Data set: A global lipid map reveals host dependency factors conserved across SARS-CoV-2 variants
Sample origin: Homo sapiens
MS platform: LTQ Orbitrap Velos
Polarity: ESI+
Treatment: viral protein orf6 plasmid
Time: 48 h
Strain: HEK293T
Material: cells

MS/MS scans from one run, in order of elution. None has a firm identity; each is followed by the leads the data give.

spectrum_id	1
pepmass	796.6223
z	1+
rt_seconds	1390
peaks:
#1 146.9827[0.56] = C2H5NaO4P+
#2 591.5745[0.47] = C39H75O3+
#3 613.5565[0.24]
#4 737.5497[1.00] = C41H79NaO7P+ (C3H9N lost)
#5 796.6105[0.16]
Interpretation: Best ion formula, uncertain: C44H88NNaO7P+. Class: Glycerophospholipids.

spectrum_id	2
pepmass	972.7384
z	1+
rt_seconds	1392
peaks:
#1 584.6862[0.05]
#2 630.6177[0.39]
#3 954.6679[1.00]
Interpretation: Best ion formula, uncertain: C54H102NO13+.

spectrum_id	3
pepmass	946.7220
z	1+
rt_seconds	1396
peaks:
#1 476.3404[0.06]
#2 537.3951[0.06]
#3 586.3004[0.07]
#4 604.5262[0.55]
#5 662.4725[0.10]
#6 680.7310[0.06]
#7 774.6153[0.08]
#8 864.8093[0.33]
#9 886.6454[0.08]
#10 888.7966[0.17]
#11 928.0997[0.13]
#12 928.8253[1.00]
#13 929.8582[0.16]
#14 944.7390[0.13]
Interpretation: Best ion formula, uncertain: C52H100NO13+. This scan alone may not settle the call. Much of the strong signal is not assigned to this ion.

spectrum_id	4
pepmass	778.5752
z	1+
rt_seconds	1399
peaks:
#1 95.0860[0.16] = C7H11+
#2 109.1017[0.10] = C8H13+
#3 120.9667[0.69]
#4 121.1018[0.10] = C9H13+
#5 135.1176[0.09] = C10H15+
#6 145.9985[0.13] = C2H6NNaO3P+
#7 164.0092[1.00] = C2H8NNaO4P+
#8 262.2543[0.27] = C18H32N+
#9 279.2697[0.35] = C19H35O+
#10 495.2869[0.30] = C25H45NaO6P+
#11 615.5742[0.25] = C41H75O3+ (C2H7NNaO4P lost)
#12 637.5563[0.33]
#13 735.5337[0.78] = C41H77NaO7P+ (C2H5N lost)
#14 778.5691[0.17] = precursor
Interpretation: Likely formula C43H82NO7P ([M+Na]+, ion C43H82NNaO7P+). Class: Glycerophospholipids.

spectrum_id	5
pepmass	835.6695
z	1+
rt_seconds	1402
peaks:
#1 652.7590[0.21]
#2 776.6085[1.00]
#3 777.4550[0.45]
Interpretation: Likely formula C47H93N2O6P ([M+Na]+, ion C47H93N2NaO6P+). Class: Sphingolipids. This scan alone may not settle the call.

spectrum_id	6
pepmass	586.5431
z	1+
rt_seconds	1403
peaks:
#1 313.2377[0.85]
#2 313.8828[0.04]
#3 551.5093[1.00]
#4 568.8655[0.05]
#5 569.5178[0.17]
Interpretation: Best ion formula, uncertain: C35H72NO5+.

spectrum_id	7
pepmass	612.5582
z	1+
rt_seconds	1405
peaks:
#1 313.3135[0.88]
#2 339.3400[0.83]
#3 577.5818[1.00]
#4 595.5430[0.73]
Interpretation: Ion formula C37H74NO5+; adduct and structure open. This scan alone may not settle the call. Much of the strong signal is not assigned to this ion.

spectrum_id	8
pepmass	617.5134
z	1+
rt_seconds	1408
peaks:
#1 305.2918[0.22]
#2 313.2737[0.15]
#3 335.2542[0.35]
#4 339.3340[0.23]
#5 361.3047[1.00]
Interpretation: Best ion formula, uncertain: C37H70NaO5+. This ion alone may not settle the call.

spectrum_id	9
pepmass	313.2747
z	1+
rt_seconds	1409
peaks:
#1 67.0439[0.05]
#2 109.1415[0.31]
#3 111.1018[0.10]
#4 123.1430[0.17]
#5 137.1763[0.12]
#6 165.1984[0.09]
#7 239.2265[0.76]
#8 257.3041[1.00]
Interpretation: Best ion formula, uncertain: C19H37O3+. This scan alone may not settle the call. Much of the strong signal is not assigned to this ion.

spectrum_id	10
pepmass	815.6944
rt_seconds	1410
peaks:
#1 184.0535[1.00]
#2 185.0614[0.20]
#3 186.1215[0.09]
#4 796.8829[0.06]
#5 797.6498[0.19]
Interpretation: A weak lead: SM 42:2;O2, C47H93N2O6P, [M+H]+. What was isolated is the M+2 isotope of that ion.

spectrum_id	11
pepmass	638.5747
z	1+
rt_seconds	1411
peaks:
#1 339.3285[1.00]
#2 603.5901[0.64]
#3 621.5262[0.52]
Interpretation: Ion formula C39H76NO5+; adduct and structure open. This scan alone may not settle the call. Much of the strong signal is not assigned to this ion.

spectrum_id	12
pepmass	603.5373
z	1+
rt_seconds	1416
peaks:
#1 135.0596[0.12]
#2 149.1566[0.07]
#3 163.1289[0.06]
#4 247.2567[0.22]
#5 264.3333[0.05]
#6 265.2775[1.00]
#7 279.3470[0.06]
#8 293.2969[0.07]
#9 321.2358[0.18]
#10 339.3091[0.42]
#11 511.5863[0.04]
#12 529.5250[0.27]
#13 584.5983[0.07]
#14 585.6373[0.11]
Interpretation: Best ion formula, uncertain: C39H71O4+. This scan alone may not settle the call. Much of the strong signal is not assigned to this ion.

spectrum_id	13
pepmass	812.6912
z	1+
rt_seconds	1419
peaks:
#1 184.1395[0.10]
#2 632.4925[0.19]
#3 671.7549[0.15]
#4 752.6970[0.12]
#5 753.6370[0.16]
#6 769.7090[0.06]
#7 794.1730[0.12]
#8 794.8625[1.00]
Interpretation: Best ion formula, uncertain: C48H92NO8+. What was isolated is the M+2 isotope of that ion.

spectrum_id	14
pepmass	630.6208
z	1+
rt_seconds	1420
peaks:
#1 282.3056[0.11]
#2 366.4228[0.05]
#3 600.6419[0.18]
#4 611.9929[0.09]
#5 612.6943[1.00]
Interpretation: Ion formula C42H80NO2+; adduct and structure open. This scan alone may not settle the call. Much of the strong signal is not assigned to this ion.

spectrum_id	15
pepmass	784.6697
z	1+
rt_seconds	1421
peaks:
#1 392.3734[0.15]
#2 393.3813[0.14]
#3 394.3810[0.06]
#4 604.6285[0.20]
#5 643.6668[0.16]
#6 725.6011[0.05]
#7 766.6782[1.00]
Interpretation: Best ion formula, uncertain: C46H90NO8+. Much of the strong signal is not assigned to this ion.

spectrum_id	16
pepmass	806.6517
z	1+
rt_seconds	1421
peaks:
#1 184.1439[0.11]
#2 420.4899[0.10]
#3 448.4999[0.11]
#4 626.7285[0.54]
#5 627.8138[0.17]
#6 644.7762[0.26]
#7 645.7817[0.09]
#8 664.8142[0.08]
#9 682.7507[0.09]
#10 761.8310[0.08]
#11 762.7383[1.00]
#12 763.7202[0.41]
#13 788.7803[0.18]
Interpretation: Best ion formula, uncertain: C46H89NNaO8+. This ion alone may not settle the call.

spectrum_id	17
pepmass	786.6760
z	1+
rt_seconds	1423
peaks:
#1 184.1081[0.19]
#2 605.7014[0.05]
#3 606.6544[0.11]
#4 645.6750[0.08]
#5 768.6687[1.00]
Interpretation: Best ion formula, uncertain: C46H90NO8+. What was isolated is the M+2 isotope of that ion.

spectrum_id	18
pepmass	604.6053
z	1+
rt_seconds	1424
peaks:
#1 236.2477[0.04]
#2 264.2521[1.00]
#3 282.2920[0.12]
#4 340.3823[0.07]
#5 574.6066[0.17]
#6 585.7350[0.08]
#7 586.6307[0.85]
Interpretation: Ion formula C40H78NO2+; adduct and structure open. This scan alone may not settle the call. Much of the strong signal is not assigned to this ion.

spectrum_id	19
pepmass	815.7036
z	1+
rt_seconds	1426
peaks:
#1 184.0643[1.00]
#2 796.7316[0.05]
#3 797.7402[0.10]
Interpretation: Ion formula C47H96N2O6P+; adduct and structure open.

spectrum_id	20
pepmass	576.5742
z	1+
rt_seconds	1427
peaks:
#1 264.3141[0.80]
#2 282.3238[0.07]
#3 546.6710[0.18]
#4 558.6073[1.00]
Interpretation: Best ion formula, uncertain: C38H74NO2+. This scan alone may not settle the call. Much of the strong signal is not assigned to this ion.

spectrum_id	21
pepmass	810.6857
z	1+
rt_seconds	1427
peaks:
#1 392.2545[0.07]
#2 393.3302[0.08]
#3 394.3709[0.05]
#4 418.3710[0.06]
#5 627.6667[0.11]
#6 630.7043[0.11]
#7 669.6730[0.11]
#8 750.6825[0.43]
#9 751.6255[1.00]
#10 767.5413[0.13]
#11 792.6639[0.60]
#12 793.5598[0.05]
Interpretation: Best ion formula, uncertain: C48H92NO8+. This scan alone may not settle the call.

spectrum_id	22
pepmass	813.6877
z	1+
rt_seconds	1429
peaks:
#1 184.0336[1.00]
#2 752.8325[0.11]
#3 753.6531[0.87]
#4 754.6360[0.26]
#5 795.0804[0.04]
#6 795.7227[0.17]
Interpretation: Best ion formula, uncertain: C47H94N2O6P+. This scan alone may not settle the call. Much of the strong signal is not assigned to this ion.

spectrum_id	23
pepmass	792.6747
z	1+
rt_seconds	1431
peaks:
#1 250.2542[0.13] = C17H32N+
#2 262.2542[1.00] = C18H32N+
#3 264.2697[0.16] = C18H34N+
#4 280.2648[0.11] = C18H34NO+
#5 614.6262[0.04] = C42H80NO+ (C6H10O6 lost)
Interpretation: A weak lead: HexCer 42:2;O2, C48H91NO8, [M+H-H2O]+.

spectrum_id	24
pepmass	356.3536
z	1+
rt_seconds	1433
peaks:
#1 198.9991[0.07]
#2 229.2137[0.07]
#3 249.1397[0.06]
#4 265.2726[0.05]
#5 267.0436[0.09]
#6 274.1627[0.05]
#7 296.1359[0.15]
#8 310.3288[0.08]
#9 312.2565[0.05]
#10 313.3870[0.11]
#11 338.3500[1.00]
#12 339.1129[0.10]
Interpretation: Best ion formula, uncertain: C22H46NO2+. Much of the strong signal is not assigned to this ion.

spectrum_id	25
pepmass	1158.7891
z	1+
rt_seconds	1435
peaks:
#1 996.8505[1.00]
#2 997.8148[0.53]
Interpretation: Best ion formula, uncertain: C60H113NNaO18+. This ion alone may not settle the call.

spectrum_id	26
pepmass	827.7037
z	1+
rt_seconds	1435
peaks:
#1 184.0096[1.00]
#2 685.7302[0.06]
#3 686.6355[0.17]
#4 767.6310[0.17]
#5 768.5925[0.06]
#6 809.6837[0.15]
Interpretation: Best ion formula, uncertain: C48H96N2O6P+. This scan alone may not settle the call. Much of the strong signal is not assigned to this ion.

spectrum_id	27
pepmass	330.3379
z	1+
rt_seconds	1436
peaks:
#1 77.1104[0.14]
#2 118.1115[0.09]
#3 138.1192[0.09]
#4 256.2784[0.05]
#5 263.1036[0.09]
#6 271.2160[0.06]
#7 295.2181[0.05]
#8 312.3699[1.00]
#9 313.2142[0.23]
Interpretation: Best ion formula, uncertain: C20H44NO2+. Much of the strong signal is not assigned to this ion.

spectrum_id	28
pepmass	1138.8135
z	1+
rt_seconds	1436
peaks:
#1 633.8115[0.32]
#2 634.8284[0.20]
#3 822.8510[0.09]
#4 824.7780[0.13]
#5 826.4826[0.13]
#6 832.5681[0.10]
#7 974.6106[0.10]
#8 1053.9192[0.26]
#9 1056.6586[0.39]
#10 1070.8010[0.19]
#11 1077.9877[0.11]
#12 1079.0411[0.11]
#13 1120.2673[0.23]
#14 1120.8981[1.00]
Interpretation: Best ion formula, uncertain: C60H114NO18+. What was isolated is the M+2 isotope of that ion.

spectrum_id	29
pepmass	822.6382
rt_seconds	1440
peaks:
#1 146.9825[0.44] = C2H5NaO4P+
#2 184.0742[0.07]
#3 335.3326[0.06] = C23H43O+
#4 617.5895[0.14] = C41H77O3+
#5 639.5712[0.12] = C41H76NaO3+ (C5H14NO4P lost)
#6 763.5646[1.00] = C43H81NaO7P+ (C3H9N lost)
#7 822.6396[0.34] = precursor
Interpretation: Likely formula C46H90NO7P ([M+Na]+, ion C46H90NNaO7P+). Class: Glycerophospholipids.
